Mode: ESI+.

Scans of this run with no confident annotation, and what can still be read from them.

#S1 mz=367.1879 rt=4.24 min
347.1172 3
333.2061 5
313.1804 5
242.1752 10
237.0528 4
224.1647 4
181.9932 6
180.9898 100 C4H6O6P+
162.9791 17 C4H4O5P+
152.9949 21 C3H6O5P+
135.0167 3
134.9845 5 C3H4O4P+
123.0420 4
121.1016 3
119.0858 4
109.1013 3
108.9587 3
99.0442 4 C5H7O2+
97.0647 3
95.0857 5 C7H11+
85.0295 3
67.0545 4
59.0498 3
57.0340 6 C3H5O+
Interpretation: Likely formula C16H31O7P ([M+H]+, ion C16H32O7P+). Class: Organic phosphonic acids and derivatives. Estimated probability 0.90.
Candidates for C16H31O7P [M+H]+, with the chance of each: 7% CCCCOC(=O)CC(C(=O)O)P(=O)(OCCCC)OCCCC (in silico); 5% CCCCOC(=O)CC(C(=O)OCCCC)P(=O)(OCC)OCC (in silico); 88% other

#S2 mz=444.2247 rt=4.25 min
444.2246 48 C21H34NO9+ precursor
398.6550 9
385.3177 9
327.1672 10 C16H25NO6+•
320.1853 15 C18H26NO4+
315.1681 30 C15H25NO6+•
247.1176 17 C11H19O6+
202.0842 85
193.1229 9 C12H17O2+
170.1683 8
163.1115 9 C11H15O+
163.0753 99 C10H11O2+
159.0653 17 C7H11O4+
153.0911 12 C9H13O2+
150.0631 11
149.0960 10 C10H13O+
149.0598 100 C9H9O2+
148.0734 22
147.0807 8 C10H11O+
145.0496 13 C6H9O4+
143.8489 8
137.0963 9 C9H13O+
130.0653 10
125.0962 13 C8H13O+
123.1167 8 C9H15+
123.0806 17 C8H11O+
109.1014 13 C8H13+
105.0336 41 C7H5O+
101.0233 8 C4H5O3+
99.0441 24 C5H7O2+
95.0854 19 C7H11+
89.0597 20 C4H9O2+
83.0856 11 C6H11+
81.0700 15 C6H9+
79.0543 13 C6H7+
59.0496 30 C3H7O+
Interpretation: Best ion formula, uncertain: C21H34NO9+. A better scan would help confirm this. Estimated probability 0.70.

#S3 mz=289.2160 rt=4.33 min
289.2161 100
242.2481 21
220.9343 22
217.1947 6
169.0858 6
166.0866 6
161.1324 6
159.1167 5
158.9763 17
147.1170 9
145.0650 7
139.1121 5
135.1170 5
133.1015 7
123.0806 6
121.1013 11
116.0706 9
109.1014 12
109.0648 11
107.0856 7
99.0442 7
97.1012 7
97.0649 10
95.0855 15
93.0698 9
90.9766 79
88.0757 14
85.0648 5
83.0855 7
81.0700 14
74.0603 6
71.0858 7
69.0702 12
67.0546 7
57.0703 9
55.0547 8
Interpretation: Best ion formula, uncertain: C19H29O2+.

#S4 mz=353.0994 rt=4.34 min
353.0994 100 C18H18NaO6+ precursor
291.1950 4
271.1447 3
207.7877 4
167.1068 23 C10H15O2+
163.0820 4
159.0537 3
158.9639 4
151.0966 5
150.1274 4
149.0962 4 C10H13O+
133.0864 3 C6H13O3+
125.0963 4 C8H13O+
111.0806 4 C7H11O+
107.0855 13 C8H11+
99.0804 4 C6H11O+
99.0442 4 C5H7O2+
93.0699 5 C7H9+
91.8890 5
90.9766 12
82.9449 4
81.0701 7 C6H9+
80.9480 4
69.0701 4 C5H9+
67.0545 3 C5H7+
59.0496 3 C3H7O+
Interpretation: Best ion formula, uncertain: C18H18NaO6+. Estimated probability 0.57.
Candidates for C18H18O6 [M+Na]+, with the chance of each: 14% Veratril, COc1ccc(C(=O)C(=O)c2ccc(OC)c(OC)c2)cc1OC; 86% other

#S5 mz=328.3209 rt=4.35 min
328.3208 100 C20H42NO2+ precursor
293.2105 7
277.2160 4
275.2005 6
267.1954 3
244.1686 3
228.1600 5
188.1645 3 C10H22NO2+
187.1487 3
179.1062 3
177.1642 5 C13H21+
171.1018 3
155.1067 3 C9H15O2+
149.1325 3 C11H17+
149.0963 5
147.0809 3
143.0862 3
135.1171 4 C10H15+
134.9005 3
131.0857 3
125.0963 16 C8H13O+
123.0806 5 C8H11O+
121.1013 6 C9H13+
119.0855 3 C9H11+
111.0807 5 C7H11O+
109.1012 6 C8H13+
107.0854 4 C8H11+
99.0440 7 C5H7O2+
97.0647 5 C6H9O+
95.0855 7 C7H11+
95.0489 4 C6H7O+
93.0699 8 C7H9+
85.0648 4 C5H9O+
83.0857 6 C6H11+
81.0700 10 C6H9+
67.0546 4 C5H7+
Interpretation: Best ion formula, uncertain: C20H42NO2+. Estimated probability 0.57.

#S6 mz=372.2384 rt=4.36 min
355.2632 22
355.2111 12 C19H31O6+ (loss of NH3)
337.2525 4
301.2158 7
235.1691 11 C15H23O2+
189.1127 16 C9H17O4+
177.1273 6 C12H17O+
175.1483 4 C13H19+
173.1324 6 C13H17+
168.1102 7
167.1067 100 C10H15O2+
162.0911 5 C10H12NO+
161.1325 6 C12H17+
159.1169 9 C12H15+
153.0912 5 C9H13O2+
149.0963 10 C10H13O+
147.1168 5 C11H15+
139.1122 5 C9H15O+
137.0967 4 C9H13O+
135.1169 7 C10H15+
133.1015 6 C10H13+
131.0860 5 C10H11+
125.0963 9 C8H13O+
123.0808 5 C8H11O+
121.1014 13 C9H13+
119.0857 4 C9H11+
111.0804 4 C7H11O+
109.1013 6 C8H13+
107.0856 50 C8H11+
97.1013 9 C7H13+
97.0649 5 C6H9O+
95.0855 9 C7H11+
93.0699 6 C7H9+
91.8880 6
90.9767 17
81.0700 10 C6H9+
Interpretation: Likely formula C19H30O6 ([M+NH4]+, ion C19H34NO6+). Estimated probability 0.88.

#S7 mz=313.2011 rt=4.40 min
295.2263 18
277.2162 33
277.1792 19 C17H25O3+ (loss of 2 H2O)
259.2055 12
190.1157 11
189.1124 79 C9H17O4+
171.1014 26 C9H15O3+
167.0854 21 C13H11+
153.0911 16 C9H13O2+
149.1326 12 C11H17+
149.0598 34 C9H9O2+
147.1171 11 C11H15+
143.1067 11 C8H15O2+
140.1073 39
137.0963 15 C9H13O+
135.1170 25 C10H15+
135.0805 15 C9H11O+
133.1012 14 C10H13+
126.0998 14
125.0963 100 C8H13O+
123.1169 11 C9H15+
123.0806 11 C8H11O+
121.1014 20 C9H13+
119.0856 14 C9H11+
109.1013 29 C8H13+
107.0856 35 C8H11+
97.1012 67 C7H13+
95.0856 31 C7H11+
93.0700 15 C7H9+
91.8885 14
83.0856 35 C6H11+
81.0700 48 C6H9+
69.0702 20 C5H9+
67.0545 22 C5H7+
57.0703 11 C4H9+
55.0547 16 C4H7+
Interpretation: Best ion formula, uncertain: C17H29O5+. Estimated probability 0.88.

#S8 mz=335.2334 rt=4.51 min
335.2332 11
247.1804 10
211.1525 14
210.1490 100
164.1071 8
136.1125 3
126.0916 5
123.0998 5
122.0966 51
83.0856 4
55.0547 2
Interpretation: Formula candidates: C19H31N2O3+, score 0.75. Top candidate: [M+H]+ of C19H30N2O3. If C19H31N2O3+: assigned ions: 247.1804 C15H23N2O+, 210.1490 C12H20NO2+, 164.1071 C10H14NO+, 126.0916 C7H12NO+, 122.0966 C8H12N+. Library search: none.
